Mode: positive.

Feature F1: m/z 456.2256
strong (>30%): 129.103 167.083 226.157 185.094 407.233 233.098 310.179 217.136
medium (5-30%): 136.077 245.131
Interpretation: Formula: undetermined. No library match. RT 201 s.

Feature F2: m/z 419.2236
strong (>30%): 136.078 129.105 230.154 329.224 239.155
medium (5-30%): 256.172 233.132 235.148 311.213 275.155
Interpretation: Tentative composition C21H31N4O5+. This scan alone may not settle the call. RT 212 s.

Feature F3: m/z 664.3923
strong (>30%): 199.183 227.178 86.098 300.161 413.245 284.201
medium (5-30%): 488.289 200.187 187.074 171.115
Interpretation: Formula: undetermined. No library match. RT 217 s.

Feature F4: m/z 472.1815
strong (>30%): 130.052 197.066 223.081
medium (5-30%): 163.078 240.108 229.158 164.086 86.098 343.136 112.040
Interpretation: Losses from the precursor: C5H7NO3 to 343.136. Small ions: 112.040 C5H6NO2+. Formula: undetermined. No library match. RT 217 s.

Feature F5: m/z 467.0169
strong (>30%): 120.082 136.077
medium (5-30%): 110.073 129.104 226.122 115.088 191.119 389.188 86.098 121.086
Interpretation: Small ions: 86.098 C5H12N+. Formula: undetermined. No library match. RT 220 s.

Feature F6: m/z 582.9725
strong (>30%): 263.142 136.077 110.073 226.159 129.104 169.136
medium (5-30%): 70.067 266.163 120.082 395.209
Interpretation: Small ions: 70.067 C4H8N+. Possible markers: 70.067 (proline immonium). Formula: undetermined. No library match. RT 221 s.

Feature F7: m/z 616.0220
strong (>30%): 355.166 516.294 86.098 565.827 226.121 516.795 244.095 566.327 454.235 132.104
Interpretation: Formula: undetermined. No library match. RT 222 s.

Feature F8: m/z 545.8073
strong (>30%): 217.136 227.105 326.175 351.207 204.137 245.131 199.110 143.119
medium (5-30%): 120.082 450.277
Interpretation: Small ions: 143.119 C7H15N2O+. Formula: undetermined. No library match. RT 223 s.

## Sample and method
Organism or sample type: Mus musculus
Acquired on: impact
Study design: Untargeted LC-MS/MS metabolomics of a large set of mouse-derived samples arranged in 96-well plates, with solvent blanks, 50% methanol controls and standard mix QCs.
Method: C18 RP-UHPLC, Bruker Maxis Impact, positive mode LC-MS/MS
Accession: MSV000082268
